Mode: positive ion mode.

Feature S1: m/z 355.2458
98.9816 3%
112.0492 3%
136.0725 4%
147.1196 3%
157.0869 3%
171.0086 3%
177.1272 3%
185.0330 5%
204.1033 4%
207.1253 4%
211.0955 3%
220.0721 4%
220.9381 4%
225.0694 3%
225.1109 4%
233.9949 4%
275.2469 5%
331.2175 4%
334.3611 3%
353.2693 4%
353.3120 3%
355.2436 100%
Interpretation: Ion formula C18H36NaO5+; adduct and structure open. This ion alone may not settle the call. Observed at 4.7 min.

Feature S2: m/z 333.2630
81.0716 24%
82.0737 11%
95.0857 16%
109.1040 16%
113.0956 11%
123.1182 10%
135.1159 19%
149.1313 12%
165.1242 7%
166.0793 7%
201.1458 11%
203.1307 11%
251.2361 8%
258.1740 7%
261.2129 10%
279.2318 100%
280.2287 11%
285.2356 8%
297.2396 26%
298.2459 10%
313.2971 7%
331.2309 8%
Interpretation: C18H37O5+; most likely C18H36O5 as [M+H]+. No structure assigned. Class: Fatty Acyls. Observed at 4.8 min.
Peak assignments: 95.0857 = C7H11+; 113.0956 = C7H13O+; 135.1159 = C10H15+ loss of C8H22O5; 251.2361 = C17H31O+ loss of CH6O4; 279.2318 = C18H31O2+ loss of 3 H2O
Candidates for C18H36O5 [M+H]+, with the chance of each: Isophloionolic acid, O=C(O)CCCCCCCC(O)C(O)CCCCCCCCO (12%); not listed (88%)

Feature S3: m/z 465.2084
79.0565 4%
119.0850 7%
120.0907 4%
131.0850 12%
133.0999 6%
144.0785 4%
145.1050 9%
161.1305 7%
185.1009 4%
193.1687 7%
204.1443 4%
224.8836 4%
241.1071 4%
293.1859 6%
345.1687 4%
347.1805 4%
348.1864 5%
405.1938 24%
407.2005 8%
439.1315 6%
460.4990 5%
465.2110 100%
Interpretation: Best ion formula, uncertain: C22H34NaO9+. A better scan would help confirm this. Observed at 4.8 min.

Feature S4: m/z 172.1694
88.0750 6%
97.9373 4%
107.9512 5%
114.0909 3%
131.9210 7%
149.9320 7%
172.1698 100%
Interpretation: C10H22NO+; most likely C10H21NO as [M+H]+. No structure assigned. Observed at 4.8 min.

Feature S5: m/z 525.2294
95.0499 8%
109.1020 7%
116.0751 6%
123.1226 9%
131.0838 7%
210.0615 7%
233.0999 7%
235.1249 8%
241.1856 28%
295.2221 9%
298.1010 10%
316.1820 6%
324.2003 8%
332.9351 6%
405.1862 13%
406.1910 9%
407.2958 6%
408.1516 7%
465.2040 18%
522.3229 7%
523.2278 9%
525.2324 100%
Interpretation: Best ion formula, uncertain: C24H38NaO11+. A better scan would help confirm this. Observed at 4.8 min.

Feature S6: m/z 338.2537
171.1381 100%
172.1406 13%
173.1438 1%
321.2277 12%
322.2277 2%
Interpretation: [M+NH4]+ of C16H32O6, probably 2-[2-[2-(2-hydroxyethoxy)ethoxy]ethoxy]ethyl octanoate, CCCCCCCC(=O)OCCOCCOCCOCCO. Class: Fatty Acyls. Observed at 4.8 min.
Peak assignments: 171.1381 = C10H19O2+ (*CCOC(=O)CCCCCCC); 321.2277 = C16H33O6+ loss of NH3
Candidates for C16H32O6 [M+NH4]+, with the chance of each: 2-[2-[2-(2-hydroxyethoxy)ethoxy]ethoxy]ethyl octanoate, CCCCCCCC(=O)OCCOCCOCCOCCO (70%); CCCCC(CC)C(=O)OCCOCCOCCOCCO (4%); not listed (26%)

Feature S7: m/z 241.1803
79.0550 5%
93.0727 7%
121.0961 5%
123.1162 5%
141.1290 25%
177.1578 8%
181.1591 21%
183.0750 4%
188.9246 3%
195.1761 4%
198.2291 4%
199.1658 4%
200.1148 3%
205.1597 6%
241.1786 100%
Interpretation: Ion formula C14H25O3+; adduct and structure open. A better scan would help confirm this. Observed at 4.9 min.

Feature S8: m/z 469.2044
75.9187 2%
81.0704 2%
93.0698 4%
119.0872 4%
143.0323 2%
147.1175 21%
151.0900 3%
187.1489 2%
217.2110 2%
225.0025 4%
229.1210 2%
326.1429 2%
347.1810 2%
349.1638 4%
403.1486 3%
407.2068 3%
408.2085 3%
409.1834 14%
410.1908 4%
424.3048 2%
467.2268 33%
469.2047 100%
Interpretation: Best ion formula, uncertain: C21H34NaO10+. A better scan would help confirm this. Observed at 4.9 min.
Peak assignments: 81.0704 = C6H9+; 93.0698 = C7H9+; 143.0323 = C4H8NaO4+; 147.1175 = C11H15+; 187.1489 = C14H19+; 225.0025 = C9H5O7+; 347.1810 = C18H28NaO5+ loss of C3H6O5; 409.1834 = C19H30NaO8+ loss of C2H4O2; 410.1908 = C19H31NaO8+•; 469.2047 = C21H34NaO10+ precursor

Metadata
Species: Homo sapiens
MS platform: maXis impact HD
This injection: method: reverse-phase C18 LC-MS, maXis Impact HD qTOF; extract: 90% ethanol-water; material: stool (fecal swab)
Study: American Gut Phase 1 - Metabolomics
